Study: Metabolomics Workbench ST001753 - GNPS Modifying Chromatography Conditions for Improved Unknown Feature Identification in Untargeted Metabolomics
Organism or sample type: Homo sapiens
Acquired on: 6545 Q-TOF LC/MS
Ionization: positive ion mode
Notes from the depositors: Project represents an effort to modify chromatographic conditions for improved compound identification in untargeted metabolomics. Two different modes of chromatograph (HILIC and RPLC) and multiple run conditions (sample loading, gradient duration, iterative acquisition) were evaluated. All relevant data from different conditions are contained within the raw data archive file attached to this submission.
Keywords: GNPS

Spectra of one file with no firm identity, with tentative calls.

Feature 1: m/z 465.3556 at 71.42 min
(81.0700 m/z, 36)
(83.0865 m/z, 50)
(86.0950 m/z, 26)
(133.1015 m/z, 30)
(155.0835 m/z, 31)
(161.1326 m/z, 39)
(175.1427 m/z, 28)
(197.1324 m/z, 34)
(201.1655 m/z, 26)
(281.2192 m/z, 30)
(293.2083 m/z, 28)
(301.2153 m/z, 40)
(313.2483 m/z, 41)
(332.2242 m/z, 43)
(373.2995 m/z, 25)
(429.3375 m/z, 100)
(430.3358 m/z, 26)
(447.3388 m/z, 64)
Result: By mass alone: 161.1326 C12H17+, 133.1015 C10H13+, 83.0865 C6H11+, 81.0700 C6H9+.

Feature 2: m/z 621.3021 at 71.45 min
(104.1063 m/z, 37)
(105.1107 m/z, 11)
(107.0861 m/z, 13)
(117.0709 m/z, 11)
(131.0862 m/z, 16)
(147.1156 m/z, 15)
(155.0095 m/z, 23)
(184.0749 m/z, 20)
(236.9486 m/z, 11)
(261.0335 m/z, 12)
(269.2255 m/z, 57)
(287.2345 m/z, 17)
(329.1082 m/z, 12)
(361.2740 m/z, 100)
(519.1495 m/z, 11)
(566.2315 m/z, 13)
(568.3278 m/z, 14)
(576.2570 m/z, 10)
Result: Tentatively the lipid LPI 20:4 (C29H49O12P, [M+H]+).

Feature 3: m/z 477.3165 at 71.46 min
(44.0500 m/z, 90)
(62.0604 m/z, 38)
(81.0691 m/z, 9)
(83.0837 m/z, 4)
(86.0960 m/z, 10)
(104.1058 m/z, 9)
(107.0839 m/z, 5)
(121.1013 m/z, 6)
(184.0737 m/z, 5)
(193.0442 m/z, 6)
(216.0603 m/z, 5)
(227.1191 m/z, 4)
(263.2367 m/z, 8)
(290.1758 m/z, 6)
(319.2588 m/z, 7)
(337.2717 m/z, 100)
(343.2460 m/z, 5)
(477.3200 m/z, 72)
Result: By mass alone: 121.1013 C9H13+, 104.1058 C5H14NO+, 86.0960 C5H12N+, 62.0604 C2H8NO+, 44.0500 C2H6N+.

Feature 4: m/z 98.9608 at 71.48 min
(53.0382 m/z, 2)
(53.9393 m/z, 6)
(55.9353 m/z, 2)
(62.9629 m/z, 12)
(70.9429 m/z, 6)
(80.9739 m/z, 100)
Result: Likely inorganic or metal-containing ion.

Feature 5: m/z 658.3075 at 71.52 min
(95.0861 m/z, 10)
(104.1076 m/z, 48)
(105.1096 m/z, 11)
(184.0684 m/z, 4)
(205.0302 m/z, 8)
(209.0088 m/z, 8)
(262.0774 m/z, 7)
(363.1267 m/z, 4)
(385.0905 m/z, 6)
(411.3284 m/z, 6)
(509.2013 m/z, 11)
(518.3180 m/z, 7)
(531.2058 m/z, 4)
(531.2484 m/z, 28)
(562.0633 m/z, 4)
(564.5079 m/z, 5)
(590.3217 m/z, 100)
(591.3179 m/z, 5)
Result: By mass alone: 104.1076 C5H14NO+, 95.0861 C7H11+. Often a marker: 104.1076 (choline); isomers are possible.

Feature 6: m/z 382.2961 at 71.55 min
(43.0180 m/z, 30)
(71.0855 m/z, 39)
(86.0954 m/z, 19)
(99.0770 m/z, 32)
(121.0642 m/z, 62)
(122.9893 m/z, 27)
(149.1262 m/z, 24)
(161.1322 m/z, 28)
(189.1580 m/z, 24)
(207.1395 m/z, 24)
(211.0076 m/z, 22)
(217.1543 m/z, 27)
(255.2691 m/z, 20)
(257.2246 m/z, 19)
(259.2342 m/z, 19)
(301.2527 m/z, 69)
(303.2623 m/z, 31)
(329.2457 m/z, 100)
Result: Best ion formula, uncertain: C22H40NO4+.

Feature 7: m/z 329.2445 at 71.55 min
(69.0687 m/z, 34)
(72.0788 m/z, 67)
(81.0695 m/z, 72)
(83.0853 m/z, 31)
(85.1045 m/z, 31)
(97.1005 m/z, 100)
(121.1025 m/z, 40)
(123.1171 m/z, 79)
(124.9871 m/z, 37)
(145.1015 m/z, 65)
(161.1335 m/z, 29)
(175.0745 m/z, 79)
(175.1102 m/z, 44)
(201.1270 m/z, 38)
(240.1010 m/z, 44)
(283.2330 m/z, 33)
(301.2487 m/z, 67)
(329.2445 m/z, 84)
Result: Losses from the precursor: CO to 301.2487. By mass alone: 123.1171 C9H15+, 97.1005 C7H13+, 83.0853 C6H11+, 81.0695 C6H9+, 69.0687 C5H9+. Ranked ion formulas (unconfirmed): C17H33N2O4+ (score 0.09, explains 61%).

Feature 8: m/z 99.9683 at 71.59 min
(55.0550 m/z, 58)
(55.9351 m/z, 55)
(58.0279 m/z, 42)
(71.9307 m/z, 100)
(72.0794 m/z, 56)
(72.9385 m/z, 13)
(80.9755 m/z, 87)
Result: Unknown.

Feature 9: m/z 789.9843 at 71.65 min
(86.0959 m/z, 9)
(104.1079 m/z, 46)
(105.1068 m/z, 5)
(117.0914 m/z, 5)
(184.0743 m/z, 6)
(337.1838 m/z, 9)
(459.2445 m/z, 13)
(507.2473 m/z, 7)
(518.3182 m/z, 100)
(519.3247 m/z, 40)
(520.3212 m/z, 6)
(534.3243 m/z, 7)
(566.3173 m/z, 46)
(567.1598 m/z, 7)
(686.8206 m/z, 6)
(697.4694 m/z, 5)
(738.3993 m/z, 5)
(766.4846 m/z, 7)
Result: By mass alone: 117.0914 C6H13O2+, 104.1079 C5H14NO+, 86.0959 C5H12N+. Often a marker: 104.1079 (choline); isomers are possible.

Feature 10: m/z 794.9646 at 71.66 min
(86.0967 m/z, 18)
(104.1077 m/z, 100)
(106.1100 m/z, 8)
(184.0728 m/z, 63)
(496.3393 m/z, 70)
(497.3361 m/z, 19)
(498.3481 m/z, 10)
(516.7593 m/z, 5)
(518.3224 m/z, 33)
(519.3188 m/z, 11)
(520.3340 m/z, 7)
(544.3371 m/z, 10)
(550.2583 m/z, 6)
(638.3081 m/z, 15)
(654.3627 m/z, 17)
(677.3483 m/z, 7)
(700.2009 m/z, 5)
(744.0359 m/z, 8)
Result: By mass alone: 104.1077 C5H14NO+, 86.0967 C5H12N+. Often a marker: 104.1077 (choline); isomers are possible.

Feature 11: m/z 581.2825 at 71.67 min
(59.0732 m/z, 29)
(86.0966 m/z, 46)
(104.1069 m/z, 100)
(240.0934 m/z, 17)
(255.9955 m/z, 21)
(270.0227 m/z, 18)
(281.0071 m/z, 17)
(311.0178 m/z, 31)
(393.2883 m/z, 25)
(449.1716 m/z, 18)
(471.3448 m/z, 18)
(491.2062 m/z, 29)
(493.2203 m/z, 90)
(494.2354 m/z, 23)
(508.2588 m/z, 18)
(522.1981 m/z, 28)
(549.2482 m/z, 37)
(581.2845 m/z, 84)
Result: By mass alone: 104.1069 C5H14NO+, 86.0966 C5H12N+. Often a marker: 104.1069 (choline), 86.0966 (leucine or isoleucine immonium); isomers are possible.

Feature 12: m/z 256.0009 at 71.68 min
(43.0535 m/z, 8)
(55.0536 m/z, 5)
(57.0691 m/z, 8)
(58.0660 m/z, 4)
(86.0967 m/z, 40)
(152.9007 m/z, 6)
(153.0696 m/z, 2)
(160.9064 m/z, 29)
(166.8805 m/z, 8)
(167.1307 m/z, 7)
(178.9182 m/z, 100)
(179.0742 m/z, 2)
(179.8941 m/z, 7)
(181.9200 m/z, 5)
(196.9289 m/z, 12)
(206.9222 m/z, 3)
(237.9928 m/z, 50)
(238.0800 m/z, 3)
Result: By mass alone: 43.0535 C3H7+.

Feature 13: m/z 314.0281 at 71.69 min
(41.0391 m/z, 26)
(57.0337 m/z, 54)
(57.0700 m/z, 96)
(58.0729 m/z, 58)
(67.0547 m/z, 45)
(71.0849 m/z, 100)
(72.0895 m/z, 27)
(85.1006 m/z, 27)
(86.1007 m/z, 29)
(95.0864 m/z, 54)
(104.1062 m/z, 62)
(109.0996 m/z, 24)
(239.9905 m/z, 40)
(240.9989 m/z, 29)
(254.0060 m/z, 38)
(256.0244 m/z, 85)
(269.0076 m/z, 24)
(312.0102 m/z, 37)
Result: Losses from the precursor: CH3NO to 269.0076, C2H4O2 to 254.0060. By mass alone: 104.1062 C5H14NO+, 95.0864 C7H11+, 71.0849 C5H11+, 57.0700 C4H9+, 57.0337 C3H5O+. Often a marker: 104.1062 (choline); isomers are possible.

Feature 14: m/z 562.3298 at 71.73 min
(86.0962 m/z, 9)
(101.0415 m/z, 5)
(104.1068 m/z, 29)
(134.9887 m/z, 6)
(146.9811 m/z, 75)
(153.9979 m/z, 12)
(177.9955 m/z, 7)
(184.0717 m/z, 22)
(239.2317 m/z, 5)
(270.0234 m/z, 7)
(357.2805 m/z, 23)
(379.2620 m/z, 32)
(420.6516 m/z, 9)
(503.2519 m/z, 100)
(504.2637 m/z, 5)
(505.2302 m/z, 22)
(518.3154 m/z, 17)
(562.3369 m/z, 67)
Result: By mass alone: 104.1068 C5H14NO+, 86.0962 C5H12N+. Often a marker: 104.1068 (choline); isomers are possible.

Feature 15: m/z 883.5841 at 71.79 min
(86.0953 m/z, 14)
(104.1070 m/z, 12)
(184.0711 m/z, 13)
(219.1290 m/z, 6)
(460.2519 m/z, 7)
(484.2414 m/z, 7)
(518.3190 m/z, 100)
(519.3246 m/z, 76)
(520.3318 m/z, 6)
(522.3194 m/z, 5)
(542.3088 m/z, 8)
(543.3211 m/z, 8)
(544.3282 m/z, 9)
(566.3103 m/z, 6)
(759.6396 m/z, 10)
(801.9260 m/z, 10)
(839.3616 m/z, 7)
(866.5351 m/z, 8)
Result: By mass alone: 104.1070 C5H14NO+, 86.0953 C5H12N+.
